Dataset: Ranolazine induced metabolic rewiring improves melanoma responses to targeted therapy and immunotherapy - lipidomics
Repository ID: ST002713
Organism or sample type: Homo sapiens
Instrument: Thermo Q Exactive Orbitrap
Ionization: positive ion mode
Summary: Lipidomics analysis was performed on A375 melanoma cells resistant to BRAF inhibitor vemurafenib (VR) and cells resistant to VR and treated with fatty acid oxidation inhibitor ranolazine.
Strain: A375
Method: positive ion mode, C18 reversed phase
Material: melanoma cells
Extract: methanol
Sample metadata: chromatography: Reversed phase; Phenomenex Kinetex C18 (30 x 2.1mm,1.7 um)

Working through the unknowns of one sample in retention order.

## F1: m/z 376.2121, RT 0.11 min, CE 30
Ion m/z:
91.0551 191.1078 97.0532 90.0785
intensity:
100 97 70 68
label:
[C7H7+] [C12H15O2+] - -
Annotation: Ion formula C21H30NO5+; adduct and structure open. This scan alone may not settle the call. Estimated probability 0.94. The spectrum may be mixed.

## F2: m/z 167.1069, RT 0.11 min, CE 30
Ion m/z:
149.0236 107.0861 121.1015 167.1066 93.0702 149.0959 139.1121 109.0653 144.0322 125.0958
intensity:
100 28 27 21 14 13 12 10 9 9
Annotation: Ion formula C10H15O2+; adduct and structure open. The spectrum may be mixed.

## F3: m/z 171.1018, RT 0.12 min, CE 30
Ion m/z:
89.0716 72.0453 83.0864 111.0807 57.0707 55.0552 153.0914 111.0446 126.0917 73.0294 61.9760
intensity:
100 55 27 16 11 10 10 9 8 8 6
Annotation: Ion formula C9H15O3+; adduct and structure open. The spectrum may be mixed.

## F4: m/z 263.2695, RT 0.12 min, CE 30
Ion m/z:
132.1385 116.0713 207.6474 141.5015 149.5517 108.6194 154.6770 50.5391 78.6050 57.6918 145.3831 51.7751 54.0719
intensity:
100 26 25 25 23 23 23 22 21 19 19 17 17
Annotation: Best ion formula, uncertain: C14H35N2O2+. This scan alone may not settle the call. Much of the strong signal is not assigned to this ion. The spectrum may be mixed.

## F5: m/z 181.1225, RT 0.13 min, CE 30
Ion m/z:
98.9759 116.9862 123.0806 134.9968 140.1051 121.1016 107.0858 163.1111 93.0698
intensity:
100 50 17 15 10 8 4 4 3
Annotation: Ion formula C11H17O2+; adduct and structure open. Another ion of the same compound would help confirm this. Much of the strong signal is not assigned to this ion. The spectrum may be mixed.

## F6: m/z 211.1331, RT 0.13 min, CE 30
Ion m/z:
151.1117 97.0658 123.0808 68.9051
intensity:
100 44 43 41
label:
[C10H15O+] [C6H9O+] [C8H11O+] -
Annotation: Best ion formula, uncertain: C12H19O3+. Estimated probability 0.88. The spectrum may be mixed.

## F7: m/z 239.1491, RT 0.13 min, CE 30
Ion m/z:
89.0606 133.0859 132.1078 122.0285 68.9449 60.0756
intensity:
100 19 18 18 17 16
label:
[C4H9O2+] [C6H13O3+] - - - -
Annotation: [M+H]+ of C10H22O6, probably pentaethylene glycol, OCCOCCOCCOCCOCCO. Likely class: Organooxygen compounds. Estimated probability 0.77. The spectrum may be mixed.
Possible structures for C10H22O6 [M+H]+ (probability): pentaethylene glycol, OCCOCCOCCOCCOCCO 0.77 | other 0.23

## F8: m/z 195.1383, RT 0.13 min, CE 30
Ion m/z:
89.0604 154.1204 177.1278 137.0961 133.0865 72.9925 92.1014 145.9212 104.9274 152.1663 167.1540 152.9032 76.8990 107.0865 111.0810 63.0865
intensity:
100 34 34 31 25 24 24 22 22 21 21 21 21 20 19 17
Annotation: Best ion formula, uncertain: C12H19O2+. The spectrum may be mixed.

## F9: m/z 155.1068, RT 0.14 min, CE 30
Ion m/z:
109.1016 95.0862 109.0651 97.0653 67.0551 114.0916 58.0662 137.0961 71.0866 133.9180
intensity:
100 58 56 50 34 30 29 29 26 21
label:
[C8H13+] [C7H11+] [C7H9O+] [C6H9O+] [C5H7+] - - [C9H13O+] [C5H11+] -
Annotation: Ion C9H15O2+, likely [M+H]+ of C9H14O2; structure open. Estimated probability 0.88. The spectrum may be mixed.
Possible structures for C9H14O2 [M+H]+ (probability): but-2-enyl 3-methylbut-2-enoate, CC=CCOC(=O)C=C(C)C 0.24 | prop-2-ynyl 3-methylpentanoate, C#CCOC(=O)CC(C)CC 0.05 | other 0.71

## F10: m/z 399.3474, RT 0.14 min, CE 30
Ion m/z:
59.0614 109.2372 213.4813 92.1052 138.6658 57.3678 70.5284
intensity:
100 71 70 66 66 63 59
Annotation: Ion formula C24H47O4+; adduct and structure open. This scan alone may not settle the call. Much of the strong signal is not assigned to this ion. The spectrum may be mixed.

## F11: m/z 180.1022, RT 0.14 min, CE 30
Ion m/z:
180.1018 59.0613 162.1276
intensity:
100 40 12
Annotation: Best ion formula, uncertain: C10H14NO2+. This scan alone may not settle the call. The spectrum may be mixed.

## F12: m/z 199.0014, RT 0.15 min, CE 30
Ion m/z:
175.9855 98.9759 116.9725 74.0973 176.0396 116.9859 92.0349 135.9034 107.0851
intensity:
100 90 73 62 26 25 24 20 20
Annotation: Likely inorganic or metal-containing ion. Estimated probability 0.80. The spectrum may be mixed.

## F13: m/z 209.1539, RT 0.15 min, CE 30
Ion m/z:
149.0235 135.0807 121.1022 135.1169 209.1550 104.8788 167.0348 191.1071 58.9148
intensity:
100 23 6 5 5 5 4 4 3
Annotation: Best ion formula, uncertain: C13H21O2+. The call may need more than this one scan. Much of the strong signal is not assigned to this ion. The spectrum may be mixed.

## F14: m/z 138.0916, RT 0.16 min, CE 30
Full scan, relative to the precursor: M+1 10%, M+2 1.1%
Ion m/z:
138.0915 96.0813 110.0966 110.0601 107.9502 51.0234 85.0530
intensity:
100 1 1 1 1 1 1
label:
[C8H12NO+ (precursor)] [C6H10N+] [C7H12N+] [C6H8NO+] - [C4H3+] -
Annotation: Best ion formula, uncertain: C8H12NO+. Estimated probability 0.85.
Possible structures for C8H11NO [M+H]+ (probability): 1-ethyl-4-methylidenepyridin-2-one, C=C1C=CN(CC)C(=O)C1 0.28 | 7-ethenyl-4-azaspiro[2.4]heptan-5-one, C=CC1CC(=O)NC12CC2 0.13 | 3-methyl-2-azabicyclo[2.2.2]oct-2-en-5-one, CC1=NC2CCC1C(=O)C2 0.05 | other 0.54

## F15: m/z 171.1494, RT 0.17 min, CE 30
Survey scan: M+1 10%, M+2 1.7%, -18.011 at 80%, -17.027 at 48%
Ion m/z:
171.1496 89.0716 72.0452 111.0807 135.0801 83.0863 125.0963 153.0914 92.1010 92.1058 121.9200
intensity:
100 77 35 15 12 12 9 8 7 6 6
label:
[C9H19N2O+ (precursor)] [C3H9N2O+] [C3H6NO+] [C7H11O+] - [C6H11+] [C8H13O+] - - - -
Annotation: [M+H]+ of C9H18N2O; best candidate, uncertain: 3-Cyclohexyl-1,1-dimethylurea, CN(C)C(=O)NC1CCCCC1. Estimated probability 0.63.
Possible structures for C9H18N2O [M+H]+ (probability): 3-Cyclohexyl-1,1-dimethylurea, CN(C)C(=O)NC1CCCCC1 0.63 | other 0.37
